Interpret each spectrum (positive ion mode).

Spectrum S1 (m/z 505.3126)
{"ions": [[505.311, 100, "C27H46NaO7+ precursor"], [469.352, 9], [317.208, 32, "C18H30NaO3+"], [299.257, 9, "C18H35O3+"], [263.237, 6, "C18H31O+"], [245.225, 5], [211.094, 54, "C9H16NaO4+"], [189.112, 9, "C9H17O4+"], [133.101, 6, "C10H13+"], [125.096, 7, "C8H13O+"], [111.117, 6, "C8H15+"], [109.101, 9, "C8H13+"], [107.085, 6, "C8H11+"], [97.101, 15, "C7H13+"], [95.085, 10, "C7H11+"], [93.070, 5, "C7H9+"], [83.086, 11, "C6H11+"], [81.070, 9, "C6H9+"], [71.086, 5, "C5H11+"], [69.070, 9, "C5H9+"], [67.054, 5, "C5H7+"], [57.070, 5, "C4H9+"]]}
Annotation: C27H46NaO7+; most likely C27H46O7 as [M+Na]+. No structure assigned. Retention 4.6 min.

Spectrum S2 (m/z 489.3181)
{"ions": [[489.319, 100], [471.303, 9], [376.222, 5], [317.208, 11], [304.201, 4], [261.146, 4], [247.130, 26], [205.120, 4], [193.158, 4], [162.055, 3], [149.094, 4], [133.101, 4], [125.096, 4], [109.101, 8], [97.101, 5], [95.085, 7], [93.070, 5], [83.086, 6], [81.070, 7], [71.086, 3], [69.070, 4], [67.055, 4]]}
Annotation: Tentative composition C24H50KO7+. Another ion of the same compound would help confirm this. Retention 4.6 min.

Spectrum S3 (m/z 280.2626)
{"ions": [[261.221, 16], [165.127, 35, "C11H17O+"], [148.120, 14], [147.117, 58, "C11H15+"], [135.117, 16, "C10H15+"], [121.101, 19, "C9H13+"], [119.085, 14, "C9H11+"], [109.101, 26, "C8H13+"], [107.085, 14, "C8H11+"], [105.070, 14, "C8H9+"], [99.080, 79, "C6H11O+"], [97.101, 14, "C7H13+"], [95.085, 63, "C7H11+"], [93.070, 18, "C7H9+"], [91.054, 15, "C7H7+"], [83.086, 18, "C6H11+"], [81.070, 72, "C6H9+"], [79.054, 15, "C6H7+"], [71.086, 100, "C5H11+"], [69.070, 22, "C5H9+"], [67.055, 49, "C5H7+"], [57.070, 19, "C4H9+"]]}
Annotation: Tentative composition C18H34NO+. Retention 4.6 min.

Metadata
Source given for the study: environmental samples
Acquired on: Q Exactive
Preparation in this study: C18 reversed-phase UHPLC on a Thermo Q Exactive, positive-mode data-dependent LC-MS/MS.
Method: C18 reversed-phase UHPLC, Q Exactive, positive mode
Title: EMP 500 Metabolomics
Accession: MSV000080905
